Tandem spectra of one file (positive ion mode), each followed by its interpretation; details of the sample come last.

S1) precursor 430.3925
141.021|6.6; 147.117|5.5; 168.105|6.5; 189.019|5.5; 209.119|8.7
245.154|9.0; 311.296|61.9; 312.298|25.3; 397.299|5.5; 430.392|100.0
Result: Best ion formula, uncertain: C25H52NO4+. This scan alone may not settle the call. (p = 0.78). Retention 4.9 min.
Annotated peaks: m/z 147.117 C11H15+; m/z 311.296 C20H39O2+; m/z 430.392 precursor

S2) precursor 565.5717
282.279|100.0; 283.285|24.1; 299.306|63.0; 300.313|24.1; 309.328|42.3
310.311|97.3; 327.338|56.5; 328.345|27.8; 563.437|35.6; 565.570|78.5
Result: [M+H]+ of C36H72N2O2; a weak lead is N-[2-(hexadecanoylamino)ethyl]octadecanamide, CCCCCCCCCCCCCCCCCC(=O)NCCNC(=O)CCCCCCCCCCCCCCC or something close to it. This scan alone may not settle the call. (p = 0.69). Retention 5.2 min.
Ranked candidates for C36H72N2O2 [M+H]+: N-[2-(hexadecanoylamino)ethyl]octadecanamide, CCCCCCCCCCCCCCCCCC(=O)NCCNC(=O)CCCCCCCCCCCCCCC (69%); not listed (31%)
Annotated peaks: m/z 282.279 C18H36NO+; m/z 299.306 C18H39N2O+; m/z 309.328 C20H41N2+; m/z 310.311 C20H40NO+; m/z 327.338 C20H43N2O+; m/z 565.570 precursor

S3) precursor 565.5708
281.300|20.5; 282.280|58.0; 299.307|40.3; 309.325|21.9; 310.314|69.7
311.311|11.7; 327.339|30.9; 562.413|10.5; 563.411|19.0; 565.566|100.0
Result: [M+H]+ of C36H72N2O2; a weak lead is N-[2-(hexadecanoylamino)ethyl]octadecanamide, CCCCCCCCCCCCCCCCCC(=O)NCCNC(=O)CCCCCCCCCCCCCCC or something close to it. This scan alone may not settle the call. (p = 0.69). Retention 5.2 min.
Ranked candidates for C36H72N2O2 [M+H]+: N-[2-(hexadecanoylamino)ethyl]octadecanamide, CCCCCCCCCCCCCCCCCC(=O)NCCNC(=O)CCCCCCCCCCCCCCC (69%); not listed (31%)
Annotated peaks: m/z 282.280 C18H36NO+; m/z 299.307 C18H39N2O+; m/z 309.325 C20H41N2+; m/z 310.314 C20H40NO+; m/z 327.339 C20H43N2O+; m/z 565.566 precursor

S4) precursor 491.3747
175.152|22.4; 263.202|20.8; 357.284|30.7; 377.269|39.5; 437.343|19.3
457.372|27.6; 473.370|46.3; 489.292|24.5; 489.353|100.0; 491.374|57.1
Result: Best ion formula, uncertain: C30H51O5+. Retention 5.2 min.

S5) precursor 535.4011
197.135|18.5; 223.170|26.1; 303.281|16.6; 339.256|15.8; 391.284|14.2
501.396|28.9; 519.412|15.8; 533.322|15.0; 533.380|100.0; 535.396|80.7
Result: Best ion formula, uncertain: C32H55O6+. This scan alone may not settle the call. Retention 5.2 min.

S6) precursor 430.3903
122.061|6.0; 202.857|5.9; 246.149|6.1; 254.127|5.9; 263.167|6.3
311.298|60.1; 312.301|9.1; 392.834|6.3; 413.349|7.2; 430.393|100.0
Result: Best ion formula, uncertain: C25H52NO4+. Retention 4.9 min.

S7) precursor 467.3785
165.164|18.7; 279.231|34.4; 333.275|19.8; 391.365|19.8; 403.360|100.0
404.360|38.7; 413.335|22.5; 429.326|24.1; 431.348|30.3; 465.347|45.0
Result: Best ion formula, uncertain: C28H51O5+. This scan alone may not settle the call. Retention 5.1 min.

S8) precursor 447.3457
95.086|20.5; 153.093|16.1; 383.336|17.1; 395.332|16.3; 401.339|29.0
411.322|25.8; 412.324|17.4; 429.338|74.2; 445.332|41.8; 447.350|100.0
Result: Best ion formula, uncertain: C28H47O4+. Retention 5.3 min.

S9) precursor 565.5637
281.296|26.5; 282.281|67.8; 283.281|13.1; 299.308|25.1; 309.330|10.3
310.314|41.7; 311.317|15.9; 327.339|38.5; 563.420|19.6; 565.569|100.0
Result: [M+H]+ of C36H72N2O2; a weak lead is N-[2-(hexadecanoylamino)ethyl]octadecanamide, CCCCCCCCCCCCCCCCCC(=O)NCCNC(=O)CCCCCCCCCCCCCCC or something close to it. (p = 0.52). Retention 5.3 min.
Ranked candidates for C36H72N2O2 [M+H]+: N-[2-(hexadecanoylamino)ethyl]octadecanamide, CCCCCCCCCCCCCCCCCC(=O)NCCNC(=O)CCCCCCCCCCCCCCC (40%); not listed (60%)
Annotated peaks: m/z 281.296 C18H37N2+; m/z 282.281 C18H36NO+; m/z 299.308 C18H39N2O+; m/z 309.330 C20H41N2+; m/z 327.339 C20H43N2O+; m/z 565.569 precursor

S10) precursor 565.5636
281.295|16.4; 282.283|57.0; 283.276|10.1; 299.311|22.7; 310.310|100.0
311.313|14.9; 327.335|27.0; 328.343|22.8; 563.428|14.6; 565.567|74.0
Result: [M+H]+ of C36H72N2O2; a weak lead is N-[2-(hexadecanoylamino)ethyl]octadecanamide, CCCCCCCCCCCCCCCCCC(=O)NCCNC(=O)CCCCCCCCCCCCCCC or something close to it. This scan alone may not settle the call. (p = 0.69). Retention 5.1 min.
Ranked candidates for C36H72N2O2 [M+H]+: N-[2-(hexadecanoylamino)ethyl]octadecanamide, CCCCCCCCCCCCCCCCCC(=O)NCCNC(=O)CCCCCCCCCCCCCCC (69%); not listed (31%)
Annotated peaks: m/z 281.295 C18H37N2+; m/z 283.276 C17H35N2O+; m/z 310.310 C20H40NO+; m/z 327.335 C20H43N2O+; m/z 565.567 precursor

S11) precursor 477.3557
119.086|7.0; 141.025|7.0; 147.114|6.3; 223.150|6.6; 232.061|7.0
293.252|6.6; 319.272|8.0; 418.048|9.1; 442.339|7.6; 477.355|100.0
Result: Best ion formula, uncertain: C29H49O5+. This scan alone may not settle the call. Retention 5.3 min.

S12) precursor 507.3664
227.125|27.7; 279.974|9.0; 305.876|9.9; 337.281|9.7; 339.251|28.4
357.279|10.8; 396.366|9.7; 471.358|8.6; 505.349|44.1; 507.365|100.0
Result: Best ion formula, uncertain: C28H52NaO6+. This scan alone may not settle the call. Retention 5.0 min.

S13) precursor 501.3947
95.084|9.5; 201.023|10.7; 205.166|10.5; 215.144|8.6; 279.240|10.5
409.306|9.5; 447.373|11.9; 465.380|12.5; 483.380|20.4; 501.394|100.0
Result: Best ion formula, uncertain: C32H53O4+. This scan alone may not settle the call. Retention 5.1 min.

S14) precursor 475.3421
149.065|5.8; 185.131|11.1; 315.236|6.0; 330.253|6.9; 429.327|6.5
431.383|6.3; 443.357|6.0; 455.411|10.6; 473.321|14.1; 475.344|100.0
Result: Best ion formula, uncertain: C29H47O5+. This scan alone may not settle the call. Retention 5.1 min.

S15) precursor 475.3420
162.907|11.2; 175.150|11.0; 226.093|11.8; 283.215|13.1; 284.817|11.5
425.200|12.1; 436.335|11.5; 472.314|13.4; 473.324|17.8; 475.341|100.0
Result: Best ion formula, uncertain: C29H47O5+. This scan alone may not settle the call. Retention 5.1 min.

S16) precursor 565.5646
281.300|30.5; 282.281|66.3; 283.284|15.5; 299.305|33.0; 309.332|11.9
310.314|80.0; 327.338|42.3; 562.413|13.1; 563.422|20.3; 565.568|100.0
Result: Best ion formula, uncertain: C36H73N2O2+. This scan alone may not settle the call. Retention 5.3 min.

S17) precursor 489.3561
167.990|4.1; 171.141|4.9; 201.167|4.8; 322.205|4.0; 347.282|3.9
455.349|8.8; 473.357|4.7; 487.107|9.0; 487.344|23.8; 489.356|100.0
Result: Ion formula C30H49O5+; adduct and structure open. This scan alone may not settle the call. Retention 5.1 min.

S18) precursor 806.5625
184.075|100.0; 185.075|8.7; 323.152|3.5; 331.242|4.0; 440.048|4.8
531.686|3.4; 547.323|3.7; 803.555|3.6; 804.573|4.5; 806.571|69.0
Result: Ion C46H81NO8P+, likely [M+H]+ of C46H80NO8P; structure open. Likely class: Glycerophospholipids. (p = 0.75). Retention 5.2 min.

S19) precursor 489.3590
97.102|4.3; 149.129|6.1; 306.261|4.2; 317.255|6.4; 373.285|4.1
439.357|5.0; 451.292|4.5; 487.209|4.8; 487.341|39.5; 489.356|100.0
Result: Ion formula C30H49O5+; adduct and structure open. This scan alone may not settle the call. Retention 5.1 min.

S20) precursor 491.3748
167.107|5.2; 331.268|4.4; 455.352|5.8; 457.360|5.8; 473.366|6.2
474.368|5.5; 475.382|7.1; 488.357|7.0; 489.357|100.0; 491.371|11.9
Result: Best ion formula, uncertain: C30H51O5+. Retention 5.1 min.

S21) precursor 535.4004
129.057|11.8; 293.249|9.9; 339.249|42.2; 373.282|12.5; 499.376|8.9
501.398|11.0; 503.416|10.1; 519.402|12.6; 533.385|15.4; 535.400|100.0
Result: Best ion formula, uncertain: C32H55O6+. This scan alone may not settle the call. Retention 5.3 min.

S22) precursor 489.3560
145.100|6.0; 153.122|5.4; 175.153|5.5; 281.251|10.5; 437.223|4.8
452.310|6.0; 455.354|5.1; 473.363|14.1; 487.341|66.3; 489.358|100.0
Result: Ion formula C30H49O5+; adduct and structure open. This scan alone may not settle the call. Retention 5.1 min.

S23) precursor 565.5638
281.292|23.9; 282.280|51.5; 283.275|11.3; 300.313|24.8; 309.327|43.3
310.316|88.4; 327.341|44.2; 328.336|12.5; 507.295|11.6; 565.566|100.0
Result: Ion formula C36H73N2O2+; adduct and structure open. This scan alone may not settle the call. Retention 5.1 min.

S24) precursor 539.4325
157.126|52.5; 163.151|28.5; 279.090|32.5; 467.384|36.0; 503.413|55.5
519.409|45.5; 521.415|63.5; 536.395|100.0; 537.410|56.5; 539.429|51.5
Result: Best ion formula, uncertain: C32H59O6+. This scan alone may not settle the call. Much of the strong signal is not assigned to this ion. Retention 5.3 min.

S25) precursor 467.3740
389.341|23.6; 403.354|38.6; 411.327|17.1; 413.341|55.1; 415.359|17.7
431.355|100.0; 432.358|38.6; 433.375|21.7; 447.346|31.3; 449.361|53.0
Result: Best ion formula, uncertain: C28H51O5+. (p = 0.86). Retention 5.1 min.
Annotated peaks: m/z 389.341 C26H45O2+; m/z 403.354 C27H47O2+; m/z 413.341 C28H45O2+; m/z 431.355 C28H47O3+; m/z 449.361 C28H49O4+

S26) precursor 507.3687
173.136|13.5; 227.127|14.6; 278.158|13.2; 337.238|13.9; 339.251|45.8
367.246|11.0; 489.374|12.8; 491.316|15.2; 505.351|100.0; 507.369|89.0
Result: Best ion formula, uncertain: C28H52NaO6+. This scan alone may not settle the call. Retention 5.0 min.

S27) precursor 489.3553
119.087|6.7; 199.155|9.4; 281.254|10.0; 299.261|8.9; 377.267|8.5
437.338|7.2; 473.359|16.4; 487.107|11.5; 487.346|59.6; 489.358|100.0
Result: Ion formula C30H49O5+; adduct and structure open. This scan alone may not settle the call. Retention 5.1 min.

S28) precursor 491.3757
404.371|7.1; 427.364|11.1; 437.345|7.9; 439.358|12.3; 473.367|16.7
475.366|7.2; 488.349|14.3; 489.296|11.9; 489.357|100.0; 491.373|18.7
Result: Ion formula C30H51O5+; adduct and structure open. This scan alone may not settle the call. Retention 5.2 min.

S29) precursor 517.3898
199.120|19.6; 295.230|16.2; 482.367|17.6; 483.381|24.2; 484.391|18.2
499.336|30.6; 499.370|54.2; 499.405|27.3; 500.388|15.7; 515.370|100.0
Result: Best ion formula, uncertain: C32H53O5+. This scan alone may not settle the call. Retention 5.2 min.

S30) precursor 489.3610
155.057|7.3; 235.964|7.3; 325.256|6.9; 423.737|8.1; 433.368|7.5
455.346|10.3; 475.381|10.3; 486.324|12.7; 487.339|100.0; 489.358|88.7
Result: Best ion formula, uncertain: C30H49O5+. This scan alone may not settle the call. Retention 5.0 min.

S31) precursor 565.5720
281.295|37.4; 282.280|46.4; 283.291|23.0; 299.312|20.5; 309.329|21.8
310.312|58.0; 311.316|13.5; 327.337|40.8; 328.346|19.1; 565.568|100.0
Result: [M+H]+ of C36H72N2O2; a weak lead is N-[2-(hexadecanoylamino)ethyl]octadecanamide, CCCCCCCCCCCCCCCCCC(=O)NCCNC(=O)CCCCCCCCCCCCCCC or something close to it. This scan alone may not settle the call. (p = 0.69). Retention 5.2 min.
Ranked candidates for C36H72N2O2 [M+H]+: N-[2-(hexadecanoylamino)ethyl]octadecanamide, CCCCCCCCCCCCCCCCCC(=O)NCCNC(=O)CCCCCCCCCCCCCCC (69%); not listed (31%)
Annotated peaks: m/z 281.295 C18H37N2+; m/z 282.280 C18H36NO+; m/z 309.329 C20H41N2+; m/z 310.312 C20H40NO+; m/z 327.337 C20H43N2O+; m/z 565.568 precursor

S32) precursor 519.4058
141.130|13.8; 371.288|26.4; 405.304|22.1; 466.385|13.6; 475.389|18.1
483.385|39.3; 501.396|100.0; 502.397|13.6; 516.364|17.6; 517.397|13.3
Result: Best ion formula, uncertain: C32H55O5+. (p = 0.57). Retention 5.1 min.
Annotated peaks: m/z 405.304 C25H41O4+; m/z 483.385 C32H51O3+; m/z 501.396 C32H53O4+

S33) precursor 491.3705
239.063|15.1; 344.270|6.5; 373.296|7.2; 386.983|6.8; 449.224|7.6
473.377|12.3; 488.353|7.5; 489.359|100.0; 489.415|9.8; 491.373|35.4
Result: Ion formula C30H51O5+; adduct and structure open. This scan alone may not settle the call. Retention 5.1 min.

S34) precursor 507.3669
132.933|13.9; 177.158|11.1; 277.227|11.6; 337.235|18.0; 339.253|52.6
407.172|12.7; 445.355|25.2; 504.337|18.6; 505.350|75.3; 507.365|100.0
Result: Best ion formula, uncertain: C28H52NaO6+. This scan alone may not settle the call. Retention 5.0 min.

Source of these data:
Source: Homo sapiens
Instrument: maXis
Study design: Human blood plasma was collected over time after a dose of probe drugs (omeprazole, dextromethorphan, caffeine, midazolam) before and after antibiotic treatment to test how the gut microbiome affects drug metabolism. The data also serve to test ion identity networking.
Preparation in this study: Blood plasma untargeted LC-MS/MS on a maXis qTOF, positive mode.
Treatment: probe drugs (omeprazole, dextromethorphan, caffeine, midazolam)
Method: LC-MS/MS positive mode maXis
Time: 480 min after dosing
Material: blood plasma
Clinical group: before antibiotics
Dataset: INN - Drug Metabolism Blood
Repository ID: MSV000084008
